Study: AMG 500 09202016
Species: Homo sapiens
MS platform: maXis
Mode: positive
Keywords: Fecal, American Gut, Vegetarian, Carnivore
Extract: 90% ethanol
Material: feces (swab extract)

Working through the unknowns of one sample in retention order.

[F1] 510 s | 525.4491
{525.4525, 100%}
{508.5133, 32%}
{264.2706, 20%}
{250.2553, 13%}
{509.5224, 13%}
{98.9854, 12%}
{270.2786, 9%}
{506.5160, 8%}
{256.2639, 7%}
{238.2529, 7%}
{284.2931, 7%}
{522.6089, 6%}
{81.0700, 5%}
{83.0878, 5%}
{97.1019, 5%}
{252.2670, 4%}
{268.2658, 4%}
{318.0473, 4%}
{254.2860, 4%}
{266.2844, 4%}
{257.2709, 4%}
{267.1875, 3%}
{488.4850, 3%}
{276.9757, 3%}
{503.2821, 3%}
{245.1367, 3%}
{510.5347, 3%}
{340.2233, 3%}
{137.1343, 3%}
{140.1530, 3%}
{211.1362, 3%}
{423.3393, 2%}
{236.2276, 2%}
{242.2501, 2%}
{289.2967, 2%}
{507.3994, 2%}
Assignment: Fragments with one fitting formula: 97.1019 C7H13+, 81.0700 C6H9+. No confident formula. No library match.

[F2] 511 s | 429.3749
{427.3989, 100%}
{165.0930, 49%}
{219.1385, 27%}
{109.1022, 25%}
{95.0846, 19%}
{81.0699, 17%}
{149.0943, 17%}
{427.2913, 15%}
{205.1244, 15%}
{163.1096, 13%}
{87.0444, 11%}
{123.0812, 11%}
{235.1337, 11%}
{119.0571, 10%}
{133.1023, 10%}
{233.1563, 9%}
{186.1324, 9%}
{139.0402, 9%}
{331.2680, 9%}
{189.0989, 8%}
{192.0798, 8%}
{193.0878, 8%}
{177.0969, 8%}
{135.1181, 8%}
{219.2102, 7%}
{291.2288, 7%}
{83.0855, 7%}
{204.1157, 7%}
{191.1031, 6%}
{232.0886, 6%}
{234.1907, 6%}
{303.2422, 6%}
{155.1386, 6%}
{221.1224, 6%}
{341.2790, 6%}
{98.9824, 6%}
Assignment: The ion is C29H49O2+. A better scan would help confirm this. Much of the strong signal is not assigned to this ion.

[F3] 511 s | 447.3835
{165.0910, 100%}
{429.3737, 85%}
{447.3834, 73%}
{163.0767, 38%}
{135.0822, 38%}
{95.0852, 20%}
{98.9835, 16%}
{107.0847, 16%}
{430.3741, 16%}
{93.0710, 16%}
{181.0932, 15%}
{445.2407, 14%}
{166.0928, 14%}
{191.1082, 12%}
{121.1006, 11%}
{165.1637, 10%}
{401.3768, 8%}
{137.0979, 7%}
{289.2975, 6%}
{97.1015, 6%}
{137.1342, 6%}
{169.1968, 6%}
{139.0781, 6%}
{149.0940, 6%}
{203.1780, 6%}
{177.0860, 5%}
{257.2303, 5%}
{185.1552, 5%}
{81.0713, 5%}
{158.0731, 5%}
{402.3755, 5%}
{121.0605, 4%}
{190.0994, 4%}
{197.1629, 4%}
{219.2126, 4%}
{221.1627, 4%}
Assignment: C29H51O3+; most likely C29H50O3 as [M+H]+. No structure assigned. Likely class: Prenol lipids.
Annotated peaks: 447.3834 C29H51O3+ (precursor) | 429.3737 C29H49O2+ | 401.3768 C28H49O+ | 219.2126 C16H27+ | 191.1082 C12H15O2+ | 185.1552 C11H21O2+ | 165.1637 C12H21+ | 165.0910 C10H13O2+ | 163.0767 C10H11O2+ | 121.1006 C9H13+ | 97.1015 C7H13+ | 95.0852 C7H11+ | 93.0710 C7H9+
Ranked candidates for C29H50O3 [M+H]+: Tocopherylquinone, CC1=C(C)C(=O)C(CCC(C)(O)CCCC(C)CCCC(C)CCCC(C)C)=C(C)C1=O 49% | CC1=C(C)C2(O)OC(C)(CCCC(C)CCCC(C)CCCC(C)C)CCC2=C(C)C1=O 8% | Cc1c(O)c(C)c2c(c1CO)OC(C)(CCCC(C)CCCC(C)CCCC(C)C)CC2 7% | CC1=C(C)C(=O)C2(CCC(C)CCCC(C)CCCC(C)CCCC(C)C)OC2(C)C1=O 4% | CC1=C(C)C2=C(CCC(C)(CCCC(C)CCCC(C)CCCC(C)C)O2)C(C)(O)C1=O 3% | none of these 29%

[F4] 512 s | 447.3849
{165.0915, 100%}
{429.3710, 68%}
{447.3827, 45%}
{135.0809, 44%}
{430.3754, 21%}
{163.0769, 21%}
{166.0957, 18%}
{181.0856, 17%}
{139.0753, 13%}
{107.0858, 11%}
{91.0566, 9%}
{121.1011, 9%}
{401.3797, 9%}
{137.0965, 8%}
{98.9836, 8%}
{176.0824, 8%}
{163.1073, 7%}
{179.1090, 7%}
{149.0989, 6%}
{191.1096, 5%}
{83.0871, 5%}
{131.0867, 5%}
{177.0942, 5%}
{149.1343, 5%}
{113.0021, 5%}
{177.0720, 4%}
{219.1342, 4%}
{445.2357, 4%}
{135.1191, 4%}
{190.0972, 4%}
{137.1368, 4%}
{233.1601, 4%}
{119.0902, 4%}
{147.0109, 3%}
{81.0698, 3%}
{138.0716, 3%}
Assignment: C29H51O3+; most likely C29H50O3 as [M+H]+. No structure assigned.
Annotated peaks: 447.3827 C29H51O3+ (precursor) | 401.3797 C28H49O+ | 181.0856 C10H13O3+ | 165.0915 C10H13O2+ | 163.0769 C10H11O2+ | 139.0753 C8H11O2+ | 137.0965 C9H13O+ | 135.0809 C9H11O+ | 131.0867 C10H11+ | 121.1011 C9H13+ | 107.0858 C8H11+
Ranked candidates for C29H50O3 [M+H]+: Tocopherylquinone, CC1=C(C)C(=O)C(CCC(C)(O)CCCC(C)CCCC(C)CCCC(C)C)=C(C)C1=O 50% | CC1=C(C)C(=O)C2(CCC(C)CCCC(C)CCCC(C)CCCC(C)C)OC2(C)C1=O 6% | CC1=C(C)C2=C(CCC(C)(CCCC(C)CCCC(C)CCCC(C)C)O2)C(C)(O)C1=O 6% | Cc1c(O)c(C)c2c(c1CO)OC(C)(CCCC(C)CCCC(C)CCCC(C)C)CC2 5% | CC1=C(C)C(C)(O)C(=O)C2=C1OC(C)(CCCC(C)CCCC(C)CCCC(C)C)CC2 4% | none of these 29%

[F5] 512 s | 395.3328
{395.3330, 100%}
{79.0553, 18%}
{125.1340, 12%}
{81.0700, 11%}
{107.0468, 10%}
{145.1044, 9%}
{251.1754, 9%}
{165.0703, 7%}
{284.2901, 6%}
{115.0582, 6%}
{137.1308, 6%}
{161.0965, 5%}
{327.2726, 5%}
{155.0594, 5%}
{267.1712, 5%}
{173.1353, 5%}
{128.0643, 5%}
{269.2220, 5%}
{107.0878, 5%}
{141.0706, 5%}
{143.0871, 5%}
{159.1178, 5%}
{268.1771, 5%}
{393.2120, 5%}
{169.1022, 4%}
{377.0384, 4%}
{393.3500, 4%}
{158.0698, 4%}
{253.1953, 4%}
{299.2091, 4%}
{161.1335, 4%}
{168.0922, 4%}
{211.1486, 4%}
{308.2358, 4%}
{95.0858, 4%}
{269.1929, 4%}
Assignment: Ion formula probably C28H43O+. A better scan would help confirm this.

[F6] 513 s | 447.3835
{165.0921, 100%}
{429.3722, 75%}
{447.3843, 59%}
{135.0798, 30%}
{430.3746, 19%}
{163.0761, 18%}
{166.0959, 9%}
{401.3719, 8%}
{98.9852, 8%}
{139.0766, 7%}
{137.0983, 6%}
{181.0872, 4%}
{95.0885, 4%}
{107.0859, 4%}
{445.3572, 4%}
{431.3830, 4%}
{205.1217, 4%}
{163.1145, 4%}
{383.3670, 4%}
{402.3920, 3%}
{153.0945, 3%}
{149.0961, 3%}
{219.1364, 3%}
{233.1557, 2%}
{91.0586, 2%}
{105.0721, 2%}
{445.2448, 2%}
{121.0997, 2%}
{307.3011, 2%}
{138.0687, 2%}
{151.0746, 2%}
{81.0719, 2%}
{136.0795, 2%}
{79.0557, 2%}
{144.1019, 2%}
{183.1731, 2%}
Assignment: C29H51O3+; most likely C29H50O3 as [M+H]+. No structure assigned. Likely class: Prenol lipids.
Annotated peaks: 447.3843 C29H51O3+ (precursor) | 429.3722 C29H49O2+ | 181.0872 C10H13O3+ | 165.0921 C10H13O2+ | 163.0761 C10H11O2+ | 139.0766 C8H11O2+ | 135.0798 C9H11O+ | 107.0859 C8H11+
Ranked candidates for C29H50O3 [M+H]+: Tocopherylquinone, CC1=C(C)C(=O)C(CCC(C)(O)CCCC(C)CCCC(C)CCCC(C)C)=C(C)C1=O 50% | CC1=C(C)C(=O)C2(CCC(C)CCCC(C)CCCC(C)CCCC(C)C)OC2(C)C1=O 6% | CC1=C(C)C2=C(CCC(C)(CCCC(C)CCCC(C)CCCC(C)C)O2)C(C)(O)C1=O 6% | Cc1c(O)c(C)c2c(c1CO)OC(C)(CCCC(C)CCCC(C)CCCC(C)C)CC2 5% | CC1=C(C)C(C)(O)C(=O)C2=C1OC(C)(CCCC(C)CCCC(C)CCCC(C)C)CC2 4% | none of these 29%

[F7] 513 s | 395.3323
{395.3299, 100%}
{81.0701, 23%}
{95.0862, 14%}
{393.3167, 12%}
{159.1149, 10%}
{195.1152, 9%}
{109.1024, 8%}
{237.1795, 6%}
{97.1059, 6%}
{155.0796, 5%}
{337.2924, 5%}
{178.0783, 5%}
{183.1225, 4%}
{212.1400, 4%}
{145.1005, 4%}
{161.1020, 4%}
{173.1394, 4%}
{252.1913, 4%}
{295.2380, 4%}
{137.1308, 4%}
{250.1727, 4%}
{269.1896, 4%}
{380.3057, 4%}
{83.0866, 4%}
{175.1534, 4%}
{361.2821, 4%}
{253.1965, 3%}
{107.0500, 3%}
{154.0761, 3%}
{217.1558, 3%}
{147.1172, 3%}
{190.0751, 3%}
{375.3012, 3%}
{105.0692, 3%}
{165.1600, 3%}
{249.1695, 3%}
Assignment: Ion formula probably C28H43O+. A better scan would help confirm this.

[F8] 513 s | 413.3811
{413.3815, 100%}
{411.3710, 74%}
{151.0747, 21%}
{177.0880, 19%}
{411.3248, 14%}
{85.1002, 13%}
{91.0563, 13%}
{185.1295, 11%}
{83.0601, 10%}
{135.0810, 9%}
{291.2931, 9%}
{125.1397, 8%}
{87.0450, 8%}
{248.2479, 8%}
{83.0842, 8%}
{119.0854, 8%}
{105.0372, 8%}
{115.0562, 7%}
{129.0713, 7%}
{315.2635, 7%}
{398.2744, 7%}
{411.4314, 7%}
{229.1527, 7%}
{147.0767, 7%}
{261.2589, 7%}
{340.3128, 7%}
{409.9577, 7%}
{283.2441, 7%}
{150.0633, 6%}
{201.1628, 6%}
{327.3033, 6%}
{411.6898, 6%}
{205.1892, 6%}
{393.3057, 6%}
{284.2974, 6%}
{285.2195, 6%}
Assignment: Fragments with one fitting formula: 147.0767 C5H11N2O3+, 129.0713 C10H9+, 119.0854 C9H11+, 87.0450 C4H7O2+, 83.0601 C4H7N2+. No confident formula. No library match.

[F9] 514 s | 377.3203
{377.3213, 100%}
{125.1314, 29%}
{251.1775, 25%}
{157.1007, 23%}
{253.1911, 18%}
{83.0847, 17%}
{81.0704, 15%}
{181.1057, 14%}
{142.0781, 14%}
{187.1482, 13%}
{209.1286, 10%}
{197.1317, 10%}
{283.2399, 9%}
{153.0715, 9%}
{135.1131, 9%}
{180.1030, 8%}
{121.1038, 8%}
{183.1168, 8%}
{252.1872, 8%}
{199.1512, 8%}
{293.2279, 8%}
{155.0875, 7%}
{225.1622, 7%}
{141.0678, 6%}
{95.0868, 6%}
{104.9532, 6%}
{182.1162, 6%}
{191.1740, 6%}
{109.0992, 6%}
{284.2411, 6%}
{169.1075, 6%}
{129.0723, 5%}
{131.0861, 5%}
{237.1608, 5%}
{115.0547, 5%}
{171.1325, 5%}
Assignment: Ion formula probably C28H41+.

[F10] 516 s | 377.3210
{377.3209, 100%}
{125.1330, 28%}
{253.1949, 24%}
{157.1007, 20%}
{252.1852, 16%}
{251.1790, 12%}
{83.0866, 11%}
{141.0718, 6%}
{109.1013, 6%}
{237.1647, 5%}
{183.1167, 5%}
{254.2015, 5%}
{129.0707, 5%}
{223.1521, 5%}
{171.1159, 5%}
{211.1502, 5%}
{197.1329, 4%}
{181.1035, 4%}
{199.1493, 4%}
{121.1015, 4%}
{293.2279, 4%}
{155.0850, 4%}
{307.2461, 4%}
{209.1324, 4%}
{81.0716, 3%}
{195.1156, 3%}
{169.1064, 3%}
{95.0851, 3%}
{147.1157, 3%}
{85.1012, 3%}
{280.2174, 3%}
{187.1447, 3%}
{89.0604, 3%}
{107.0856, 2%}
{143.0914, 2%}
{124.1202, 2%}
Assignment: Ion formula probably C28H41+.
Annotated peaks: 377.3209 C28H41+ (precursor) | 293.2279 C22H29+ | 253.1949 C19H25+ | 251.1790 C19H23+ | 237.1647 C18H21+ | 209.1324 C16H17+ | 199.1493 C15H19+ | 197.1329 C15H17+ | 183.1167 C14H15+ | 157.1007 C12H13+ | 155.0850 C12H11+ | 129.0707 C10H9+ | 125.1330 C9H17+ | 121.1015 C9H13+ | 109.1013 C8H13+ | 107.0856 C8H11+ | 95.0851 C7H11+ | 85.1012 C6H13+ | 83.0866 C6H11+
Ranked candidates for C28H44O2 [M+H-2H2O]+: 5,6-Epoxyergosterol, CC(C)C(C)C=CC(C)C1CCC2C3=CC4OC45CC(O)CCC5(C)C3CCC21C 8% | 1alpha-hydroxyvitamin D2, C=C1C(=CC=C2CCCC3(C)C2CCC3C(C)C=CC(C)C(C)C)CC(O)CC1O 6% | none of these 86%

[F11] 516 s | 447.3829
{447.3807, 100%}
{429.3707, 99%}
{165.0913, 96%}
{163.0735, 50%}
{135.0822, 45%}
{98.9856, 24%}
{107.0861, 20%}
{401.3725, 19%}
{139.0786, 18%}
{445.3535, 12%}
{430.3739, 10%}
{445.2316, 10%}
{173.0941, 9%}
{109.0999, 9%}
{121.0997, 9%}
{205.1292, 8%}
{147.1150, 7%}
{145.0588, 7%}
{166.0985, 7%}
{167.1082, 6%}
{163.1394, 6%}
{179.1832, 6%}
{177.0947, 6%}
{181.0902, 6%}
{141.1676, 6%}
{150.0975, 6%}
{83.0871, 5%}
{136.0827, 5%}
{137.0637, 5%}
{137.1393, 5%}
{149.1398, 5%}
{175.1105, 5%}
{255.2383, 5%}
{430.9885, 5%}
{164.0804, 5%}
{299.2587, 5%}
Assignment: Fragments with one fitting formula: 167.1082 C10H15O2+, 149.1398 C5H17N4O+, 107.0861 C8H11+. No confident formula. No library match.

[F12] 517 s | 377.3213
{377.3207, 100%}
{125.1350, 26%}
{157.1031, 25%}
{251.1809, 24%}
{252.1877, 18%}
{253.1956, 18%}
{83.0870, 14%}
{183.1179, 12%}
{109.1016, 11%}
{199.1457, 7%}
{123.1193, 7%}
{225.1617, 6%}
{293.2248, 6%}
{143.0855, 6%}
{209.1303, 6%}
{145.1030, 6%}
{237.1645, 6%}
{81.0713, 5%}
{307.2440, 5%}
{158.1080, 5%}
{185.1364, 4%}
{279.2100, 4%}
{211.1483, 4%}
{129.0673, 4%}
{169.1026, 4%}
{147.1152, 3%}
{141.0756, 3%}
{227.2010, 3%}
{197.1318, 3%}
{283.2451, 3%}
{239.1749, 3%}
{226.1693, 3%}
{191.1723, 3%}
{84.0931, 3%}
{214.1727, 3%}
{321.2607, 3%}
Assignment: Ion formula probably C28H41+. A better scan would help confirm this.

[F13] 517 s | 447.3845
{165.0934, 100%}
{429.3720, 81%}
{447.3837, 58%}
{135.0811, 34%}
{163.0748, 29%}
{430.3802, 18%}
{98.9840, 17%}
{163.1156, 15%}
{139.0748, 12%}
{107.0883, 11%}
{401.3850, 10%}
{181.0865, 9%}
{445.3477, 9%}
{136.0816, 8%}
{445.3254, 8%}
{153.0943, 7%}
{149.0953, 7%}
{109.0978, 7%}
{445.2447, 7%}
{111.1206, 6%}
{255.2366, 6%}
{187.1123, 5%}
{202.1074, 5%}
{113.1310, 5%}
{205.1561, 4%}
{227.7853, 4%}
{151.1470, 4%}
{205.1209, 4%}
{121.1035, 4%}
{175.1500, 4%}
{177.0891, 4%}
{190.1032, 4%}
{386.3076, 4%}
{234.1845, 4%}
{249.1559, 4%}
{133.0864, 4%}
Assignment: The ion is C29H51O3+. A better scan would help confirm this.
Annotated peaks: 447.3837 C29H51O3+ (precursor) | 430.3802 C29H50O2+• | 429.3720 C29H49O2+ | 187.1123 C13H15O+ | 181.0865 C10H13O3+ | 163.0748 C10H11O2+ | 139.0748 C8H11O2+ | 135.0811 C9H11O+
Ranked candidates for C29H50O3 [M+H]+: Tocopherylquinone, CC1=C(C)C(=O)C(CCC(C)(O)CCCC(C)CCCC(C)CCCC(C)C)=C(C)C1=O 31% | Cc1c(O)c(C)c2c(c1CO)OC(C)(CCCC(C)CCCC(C)CCCC(C)C)CC2 9% | 13-hydroxy-alpha-tocopherol, Cc1c(C)c2c(c(C)c1O)CCC(C)(CCCC(C)CCCC(C)CCCC(C)CO)O2 5% | CCCCCCCCCCCCCCCCC(C)(O)CCC1=C(C)C(=O)C(C)=C(C)C1=O 5% | none of these 50%

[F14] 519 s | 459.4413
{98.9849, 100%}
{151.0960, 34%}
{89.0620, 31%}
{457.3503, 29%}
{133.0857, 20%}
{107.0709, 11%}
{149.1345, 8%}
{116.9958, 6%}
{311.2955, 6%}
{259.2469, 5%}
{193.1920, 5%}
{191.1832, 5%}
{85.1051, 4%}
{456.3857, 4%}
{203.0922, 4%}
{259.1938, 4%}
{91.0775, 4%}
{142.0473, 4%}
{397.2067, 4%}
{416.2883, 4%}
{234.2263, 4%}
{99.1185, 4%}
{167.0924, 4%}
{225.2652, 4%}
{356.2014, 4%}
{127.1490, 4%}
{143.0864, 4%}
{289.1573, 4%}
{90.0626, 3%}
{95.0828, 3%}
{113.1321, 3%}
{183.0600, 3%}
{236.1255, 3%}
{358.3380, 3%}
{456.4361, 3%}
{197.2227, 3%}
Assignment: C28H59O4+; most likely C28H58O4 as [M+H]+. No structure assigned. Much of the strong signal is not assigned to this ion.

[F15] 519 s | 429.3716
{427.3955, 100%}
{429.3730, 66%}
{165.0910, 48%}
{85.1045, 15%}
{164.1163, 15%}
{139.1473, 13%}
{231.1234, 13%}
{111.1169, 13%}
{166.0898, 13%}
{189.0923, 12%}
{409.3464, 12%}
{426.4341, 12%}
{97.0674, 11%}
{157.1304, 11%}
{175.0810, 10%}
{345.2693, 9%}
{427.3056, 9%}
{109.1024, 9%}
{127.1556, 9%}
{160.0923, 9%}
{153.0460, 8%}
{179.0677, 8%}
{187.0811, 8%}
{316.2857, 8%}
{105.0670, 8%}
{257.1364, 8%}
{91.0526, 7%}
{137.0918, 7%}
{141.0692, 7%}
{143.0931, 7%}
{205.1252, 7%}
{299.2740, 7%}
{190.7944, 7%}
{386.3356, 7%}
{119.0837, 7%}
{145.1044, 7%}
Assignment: The ion is C29H49O2+. A better scan would help confirm this.

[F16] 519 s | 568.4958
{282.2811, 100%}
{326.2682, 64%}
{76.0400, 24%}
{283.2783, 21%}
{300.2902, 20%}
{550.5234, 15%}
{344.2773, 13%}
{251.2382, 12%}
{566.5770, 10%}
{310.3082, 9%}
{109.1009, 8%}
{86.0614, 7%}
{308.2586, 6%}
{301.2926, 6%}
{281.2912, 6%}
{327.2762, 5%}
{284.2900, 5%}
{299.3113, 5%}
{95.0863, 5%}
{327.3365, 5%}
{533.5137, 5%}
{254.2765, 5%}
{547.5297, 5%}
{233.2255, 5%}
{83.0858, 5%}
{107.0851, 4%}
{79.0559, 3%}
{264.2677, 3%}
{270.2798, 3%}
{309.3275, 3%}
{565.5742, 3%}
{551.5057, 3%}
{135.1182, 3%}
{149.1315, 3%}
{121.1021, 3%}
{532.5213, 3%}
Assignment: Ion formula probably C34H66NO5+.
Annotated peaks: 326.2682 C19H36NO3+ | 308.2586 C19H34NO2+ | 300.2902 C18H38NO2+ | 282.2811 C18H36NO+ | 251.2382 C17H31O+ | 109.1009 C8H13+ | 95.0863 C7H11+ | 83.0858 C6H11+ | 76.0400 C2H6NO2+
